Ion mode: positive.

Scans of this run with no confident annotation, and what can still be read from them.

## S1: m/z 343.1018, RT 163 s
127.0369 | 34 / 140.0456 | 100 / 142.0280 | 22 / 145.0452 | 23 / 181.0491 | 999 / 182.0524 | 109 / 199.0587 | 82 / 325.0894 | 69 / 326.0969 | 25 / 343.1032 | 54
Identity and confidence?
Likely formula C15H18O9 ([M+H]+, ion C15H19O9+). A better scan would help confirm this. Confidence 0.73.
Peak assignments: 140.0456 = C7H8O3+•; 181.0491 = C9H9O4+; 343.1032 = precursor

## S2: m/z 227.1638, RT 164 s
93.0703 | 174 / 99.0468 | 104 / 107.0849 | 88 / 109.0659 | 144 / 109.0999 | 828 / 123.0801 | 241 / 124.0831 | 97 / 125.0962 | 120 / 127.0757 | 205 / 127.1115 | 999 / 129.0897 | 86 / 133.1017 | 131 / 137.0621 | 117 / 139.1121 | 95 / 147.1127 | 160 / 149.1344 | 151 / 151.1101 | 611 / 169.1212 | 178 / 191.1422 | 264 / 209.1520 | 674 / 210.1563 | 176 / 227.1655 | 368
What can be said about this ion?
Ion formula C13H23O3+; adduct and structure open. A better scan would help confirm this.

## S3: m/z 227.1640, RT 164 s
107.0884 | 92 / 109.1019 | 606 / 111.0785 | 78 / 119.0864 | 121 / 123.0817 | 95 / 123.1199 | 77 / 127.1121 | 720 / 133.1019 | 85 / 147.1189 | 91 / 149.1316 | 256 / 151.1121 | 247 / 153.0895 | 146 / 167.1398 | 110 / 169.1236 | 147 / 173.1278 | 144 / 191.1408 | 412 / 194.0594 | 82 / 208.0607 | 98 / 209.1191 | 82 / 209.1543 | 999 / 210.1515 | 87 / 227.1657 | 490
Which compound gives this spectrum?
Ion formula C13H23O3+; adduct and structure open. A better scan would help confirm this.

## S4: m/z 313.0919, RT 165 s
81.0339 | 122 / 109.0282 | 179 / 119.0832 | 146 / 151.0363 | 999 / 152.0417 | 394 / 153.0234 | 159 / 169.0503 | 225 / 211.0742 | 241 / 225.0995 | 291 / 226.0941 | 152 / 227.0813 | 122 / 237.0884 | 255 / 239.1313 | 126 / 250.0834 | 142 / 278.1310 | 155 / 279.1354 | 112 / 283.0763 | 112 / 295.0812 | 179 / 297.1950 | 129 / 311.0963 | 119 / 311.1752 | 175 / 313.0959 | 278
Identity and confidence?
Ion formula C14H17O8+; adduct and structure open. A better scan would help confirm this. Much of the strong signal is not assigned to this ion.

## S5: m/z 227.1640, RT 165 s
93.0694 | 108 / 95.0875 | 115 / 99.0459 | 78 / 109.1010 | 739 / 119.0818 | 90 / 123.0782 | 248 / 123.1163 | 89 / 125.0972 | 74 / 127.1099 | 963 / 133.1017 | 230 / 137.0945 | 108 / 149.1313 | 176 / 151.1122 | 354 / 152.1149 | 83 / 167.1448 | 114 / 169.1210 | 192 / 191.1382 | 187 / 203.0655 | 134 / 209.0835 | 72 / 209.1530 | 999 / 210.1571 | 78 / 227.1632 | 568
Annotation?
Likely formula C13H22O3 ([M+H]+, ion C13H23O3+). A better scan would help confirm this. Confidence 0.90.
Peak assignments: 93.0694 = C7H9+; 109.1010 = C8H13+; 123.1163 = C9H15+; 133.1017 = C10H13+ (C3H10O3 lost); 149.1313 = C11H17+ (C2H6O3 lost); 151.1122 = C10H15O+ (C3H8O2 lost); 209.1530 = C13H21O2+ (H2O lost); 227.1632 = precursor

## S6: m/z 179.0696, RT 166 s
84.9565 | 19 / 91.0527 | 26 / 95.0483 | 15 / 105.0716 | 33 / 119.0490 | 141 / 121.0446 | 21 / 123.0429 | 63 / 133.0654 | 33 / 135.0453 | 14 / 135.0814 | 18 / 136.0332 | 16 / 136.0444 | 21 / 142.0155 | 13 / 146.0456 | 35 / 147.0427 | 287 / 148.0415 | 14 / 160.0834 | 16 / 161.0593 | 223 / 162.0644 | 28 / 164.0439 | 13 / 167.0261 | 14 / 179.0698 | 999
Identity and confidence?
Ion formula C10H11O3+; adduct and structure open. A better scan would help confirm this. Confidence 0.96.
Peak assignments: 95.0483 = C6H7O+ (C4H4O2 lost); 119.0490 = C8H7O+ (C2H4O2 lost); 123.0429 = C7H7O2+ (C3H4O lost); 133.0654 = C9H9O+ (CH2O2 lost); 161.0593 = C10H9O2+ (H2O lost); 179.0698 = precursor

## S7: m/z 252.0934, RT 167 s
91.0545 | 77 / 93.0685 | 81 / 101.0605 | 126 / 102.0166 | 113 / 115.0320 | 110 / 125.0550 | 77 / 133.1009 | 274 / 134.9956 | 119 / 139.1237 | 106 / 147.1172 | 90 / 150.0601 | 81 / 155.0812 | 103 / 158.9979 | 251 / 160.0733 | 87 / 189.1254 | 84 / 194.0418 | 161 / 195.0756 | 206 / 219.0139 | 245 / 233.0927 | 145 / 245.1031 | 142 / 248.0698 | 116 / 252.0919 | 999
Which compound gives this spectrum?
Fragments with one fitting formula: 155.0812 C7H11N2O2+. No formula scored well. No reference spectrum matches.

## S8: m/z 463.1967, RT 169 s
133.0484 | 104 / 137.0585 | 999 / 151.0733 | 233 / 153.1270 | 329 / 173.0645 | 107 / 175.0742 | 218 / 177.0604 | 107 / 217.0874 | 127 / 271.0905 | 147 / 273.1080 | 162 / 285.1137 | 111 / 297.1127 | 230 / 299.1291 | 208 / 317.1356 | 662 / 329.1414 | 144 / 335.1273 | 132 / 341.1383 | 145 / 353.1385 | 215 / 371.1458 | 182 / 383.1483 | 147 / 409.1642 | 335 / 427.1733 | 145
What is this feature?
Ion formula C24H31O9+; adduct and structure open. A better scan would help confirm this. Confidence 0.92.
Peak assignments: 133.0484 = C5H9O4+; 137.0585 = C8H9O2+; 153.1270 = C10H17O+; 175.0742 = C11H11O2+; 297.1127 = C18H17O4+; 335.1273 = C21H19O4+; 341.1383 = C20H21O5+; 353.1385 = C21H21O5+; 383.1483 = C22H23O6+ (C2H8O3 lost); 409.1642 = C24H25O6+ (3 H2O lost); 427.1733 = C24H27O7+ (2 H2O lost)

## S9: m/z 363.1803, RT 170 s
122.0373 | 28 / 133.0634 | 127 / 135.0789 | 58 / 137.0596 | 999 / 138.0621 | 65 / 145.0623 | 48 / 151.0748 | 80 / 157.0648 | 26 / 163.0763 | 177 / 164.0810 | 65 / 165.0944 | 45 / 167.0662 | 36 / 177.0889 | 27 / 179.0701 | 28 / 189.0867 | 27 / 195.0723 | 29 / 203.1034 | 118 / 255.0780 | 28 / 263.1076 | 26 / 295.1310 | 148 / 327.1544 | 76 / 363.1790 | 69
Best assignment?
Tentatively Secoisolariciresinol, COc1cc(CC(CO)C(CO)Cc2ccc(O)c(OC)c2)ccc1O or a related isomer (C20H26O6, [M+H]+). A better scan would help confirm this. Confidence 0.52.
Peak assignments: 137.0596 = C8H9O2+; 151.0748 = C9H11O2+; 363.1790 = precursor
Chance of each structure for C20H26O6 [M+H]+: Secoisolariciresinol, COc1cc(CC(CO)C(CO)Cc2ccc(O)c(OC)c2)ccc1O (32%); Tetrahydrodehydrodiconiferyl alcohol, COc1cc(CC(CO)c2cc(CCCO)cc(OC)c2O)ccc1O (11%); COc1cc(CC(CO)C(CO)Cc2ccc(O)c(CO)c2)ccc1O (6%); other (51%)

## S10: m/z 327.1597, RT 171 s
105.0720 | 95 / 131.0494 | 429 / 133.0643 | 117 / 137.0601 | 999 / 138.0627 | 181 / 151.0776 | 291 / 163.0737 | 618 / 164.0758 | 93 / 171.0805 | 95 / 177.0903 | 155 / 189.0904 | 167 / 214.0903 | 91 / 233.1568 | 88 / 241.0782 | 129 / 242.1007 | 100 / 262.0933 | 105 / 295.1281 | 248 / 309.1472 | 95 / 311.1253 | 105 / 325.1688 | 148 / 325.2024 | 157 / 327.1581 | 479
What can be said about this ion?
Ion formula C20H23O4+; adduct and structure open.

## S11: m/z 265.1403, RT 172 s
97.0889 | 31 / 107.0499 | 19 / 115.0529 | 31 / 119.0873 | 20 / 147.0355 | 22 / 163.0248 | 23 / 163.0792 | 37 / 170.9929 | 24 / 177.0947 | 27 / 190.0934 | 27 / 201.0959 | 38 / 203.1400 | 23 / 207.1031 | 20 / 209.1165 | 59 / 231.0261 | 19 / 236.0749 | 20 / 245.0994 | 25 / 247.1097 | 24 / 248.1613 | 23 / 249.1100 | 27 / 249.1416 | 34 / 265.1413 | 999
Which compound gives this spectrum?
Ion formula probably C13H22NaO4+. A better scan would help confirm this.

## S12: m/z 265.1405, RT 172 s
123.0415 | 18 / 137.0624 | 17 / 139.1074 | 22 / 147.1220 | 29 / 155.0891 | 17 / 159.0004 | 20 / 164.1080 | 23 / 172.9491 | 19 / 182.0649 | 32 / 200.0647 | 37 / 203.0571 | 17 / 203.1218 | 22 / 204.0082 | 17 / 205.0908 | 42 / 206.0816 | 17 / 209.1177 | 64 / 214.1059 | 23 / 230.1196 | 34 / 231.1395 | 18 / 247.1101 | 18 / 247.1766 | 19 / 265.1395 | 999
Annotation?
Ion formula probably C13H22NaO4+. A better scan would help confirm this.

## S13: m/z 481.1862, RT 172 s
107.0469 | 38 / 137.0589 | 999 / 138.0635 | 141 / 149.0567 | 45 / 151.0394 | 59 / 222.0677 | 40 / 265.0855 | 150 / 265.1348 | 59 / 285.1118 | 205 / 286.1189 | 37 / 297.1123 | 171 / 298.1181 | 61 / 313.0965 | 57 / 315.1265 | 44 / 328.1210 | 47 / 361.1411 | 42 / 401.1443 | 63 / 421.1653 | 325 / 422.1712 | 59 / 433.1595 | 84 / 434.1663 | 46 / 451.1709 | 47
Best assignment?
Likely formula C27H28O8 ([M+H]+, ion C27H29O8+). A better scan would help confirm this. Confidence 0.71.
Peak assignments: 137.0589 = C8H9O2+; 151.0394 = C8H7O3+; 265.0855 = C17H13O3+; 285.1118 = C17H17O4+; 297.1123 = C18H17O4+; 361.1411 = C23H21O4+; 421.1653 = C25H25O6+ (C2H4O2 lost)

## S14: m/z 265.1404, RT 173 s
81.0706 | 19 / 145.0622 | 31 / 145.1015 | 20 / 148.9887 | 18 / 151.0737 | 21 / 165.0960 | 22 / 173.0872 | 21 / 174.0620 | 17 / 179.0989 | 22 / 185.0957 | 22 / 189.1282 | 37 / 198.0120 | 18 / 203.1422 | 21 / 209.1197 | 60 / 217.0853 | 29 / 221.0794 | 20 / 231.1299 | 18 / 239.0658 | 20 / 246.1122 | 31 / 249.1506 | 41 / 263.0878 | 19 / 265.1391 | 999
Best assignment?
Ion formula probably C13H22NaO4+. A better scan would help confirm this.

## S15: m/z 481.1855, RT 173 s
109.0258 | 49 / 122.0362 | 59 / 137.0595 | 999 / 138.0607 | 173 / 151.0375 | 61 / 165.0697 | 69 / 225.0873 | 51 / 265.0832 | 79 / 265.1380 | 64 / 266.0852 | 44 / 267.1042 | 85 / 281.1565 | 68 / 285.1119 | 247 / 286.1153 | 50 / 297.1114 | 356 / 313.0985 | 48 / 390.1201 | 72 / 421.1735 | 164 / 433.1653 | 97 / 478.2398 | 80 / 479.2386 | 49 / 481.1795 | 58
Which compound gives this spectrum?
Ion formula probably C27H29O8+. A better scan would help confirm this. Confidence 0.84.
Peak assignments: 137.0595 = C8H9O2+; 165.0697 = C13H9+; 285.1119 = C17H17O4+; 297.1114 = C18H17O4+; 433.1653 = C26H25O6+ (CH4O2 lost); 481.1795 = precursor

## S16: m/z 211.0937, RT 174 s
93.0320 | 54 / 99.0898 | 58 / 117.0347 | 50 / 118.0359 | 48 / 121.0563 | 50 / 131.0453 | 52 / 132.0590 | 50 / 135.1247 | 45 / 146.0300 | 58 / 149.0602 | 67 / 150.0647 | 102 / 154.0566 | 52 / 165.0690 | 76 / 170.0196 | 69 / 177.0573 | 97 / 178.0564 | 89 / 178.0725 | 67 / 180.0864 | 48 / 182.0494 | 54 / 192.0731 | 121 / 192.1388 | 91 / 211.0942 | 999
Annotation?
Ion formula probably C9H16NaO4+. A better scan would help confirm this.

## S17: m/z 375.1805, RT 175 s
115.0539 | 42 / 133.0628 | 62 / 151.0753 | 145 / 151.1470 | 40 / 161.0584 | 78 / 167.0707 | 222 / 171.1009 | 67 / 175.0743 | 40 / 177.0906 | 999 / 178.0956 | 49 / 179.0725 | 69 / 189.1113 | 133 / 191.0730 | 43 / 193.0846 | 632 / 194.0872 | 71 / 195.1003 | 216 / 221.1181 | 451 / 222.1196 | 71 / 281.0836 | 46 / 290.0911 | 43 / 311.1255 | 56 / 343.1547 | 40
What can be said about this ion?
Likely formula C21H26O6 ([M+H]+, ion C21H27O6+). Confidence 0.73.
Peak assignments: 115.0539 = C9H7+; 151.0753 = C9H11O2+; 167.0707 = C9H11O3+; 171.1009 = C9H15O3+; 177.0906 = C11H13O2+; 189.1113 = C9H17O4+; 193.0846 = C11H13O3+; 195.1003 = C11H15O3+; 343.1547 = C20H23O5+ (CH4O lost)

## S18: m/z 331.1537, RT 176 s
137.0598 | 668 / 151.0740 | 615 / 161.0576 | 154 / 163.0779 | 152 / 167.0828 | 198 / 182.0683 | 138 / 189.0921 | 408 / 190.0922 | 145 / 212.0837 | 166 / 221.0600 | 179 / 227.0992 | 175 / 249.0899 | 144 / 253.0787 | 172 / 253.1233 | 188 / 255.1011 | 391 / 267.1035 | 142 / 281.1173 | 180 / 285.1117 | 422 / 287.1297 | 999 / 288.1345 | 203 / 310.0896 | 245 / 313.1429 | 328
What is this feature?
Likely formula C19H22O5 ([M+H]+, ion C19H23O5+).

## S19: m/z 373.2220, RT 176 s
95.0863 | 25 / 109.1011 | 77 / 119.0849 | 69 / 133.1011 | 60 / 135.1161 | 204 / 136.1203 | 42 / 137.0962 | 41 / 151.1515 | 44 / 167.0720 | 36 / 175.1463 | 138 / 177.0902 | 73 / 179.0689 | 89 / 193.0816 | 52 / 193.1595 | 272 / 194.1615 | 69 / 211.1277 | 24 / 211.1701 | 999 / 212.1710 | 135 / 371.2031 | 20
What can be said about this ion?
Ion formula C19H33O7+; adduct and structure open. A better scan would help confirm this.

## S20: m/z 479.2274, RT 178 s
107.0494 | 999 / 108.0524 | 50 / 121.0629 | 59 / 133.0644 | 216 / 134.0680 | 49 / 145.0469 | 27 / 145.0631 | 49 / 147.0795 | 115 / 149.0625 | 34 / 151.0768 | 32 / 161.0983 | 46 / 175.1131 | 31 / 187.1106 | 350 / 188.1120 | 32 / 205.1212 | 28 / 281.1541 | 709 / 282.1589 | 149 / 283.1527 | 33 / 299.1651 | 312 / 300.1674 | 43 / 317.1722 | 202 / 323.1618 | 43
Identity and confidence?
Tentatively OCC1OC(OC(CCc2ccc(O)cc2)CC(O)CCc2ccc(O)cc2)C(O)C(O)C1O or a related isomer (C25H34O9, [M+H]+). Class: Diarylheptanoids. Confidence 0.52.
Peak assignments: 107.0494 = C7H7O+; 133.0644 = C9H9O+; 147.0795 = C10H11O+; 187.1106 = C13H15O+; 281.1541 = C19H21O2+
Chance of each structure for C25H34O9 [M+H]+: OCC1OC(OC(CCc2ccc(O)cc2)CC(O)CCc2ccc(O)cc2)C(O)C(O)C1O (32%); OCC1OC(OC(CCc2ccc(O)cc2)C(O)CCCc2ccc(O)cc2)C(O)C(O)C1O (4%); other (64%)

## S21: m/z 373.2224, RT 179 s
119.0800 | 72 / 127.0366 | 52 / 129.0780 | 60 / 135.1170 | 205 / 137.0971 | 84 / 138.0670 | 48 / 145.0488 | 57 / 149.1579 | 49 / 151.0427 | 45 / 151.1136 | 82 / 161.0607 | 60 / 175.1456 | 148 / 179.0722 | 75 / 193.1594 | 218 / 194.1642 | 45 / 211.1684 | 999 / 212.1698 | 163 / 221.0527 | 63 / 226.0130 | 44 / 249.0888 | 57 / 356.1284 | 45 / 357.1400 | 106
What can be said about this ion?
Likely formula C19H32O7 ([M+H]+, ion C19H33O7+). Confidence 0.89.
Peak assignments: 135.1170 = C10H15+; 145.0488 = C6H9O4+; 211.1684 = C13H23O2+

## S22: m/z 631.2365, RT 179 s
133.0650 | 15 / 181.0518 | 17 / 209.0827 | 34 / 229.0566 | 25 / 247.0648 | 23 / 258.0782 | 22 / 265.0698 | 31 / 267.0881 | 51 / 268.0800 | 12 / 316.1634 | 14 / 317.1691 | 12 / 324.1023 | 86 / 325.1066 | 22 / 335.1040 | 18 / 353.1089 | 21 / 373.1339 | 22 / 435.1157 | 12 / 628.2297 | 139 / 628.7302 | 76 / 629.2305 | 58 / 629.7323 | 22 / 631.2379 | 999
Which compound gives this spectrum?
Ion formula probably C30H40NaO13+. This ion alone may not settle the call.
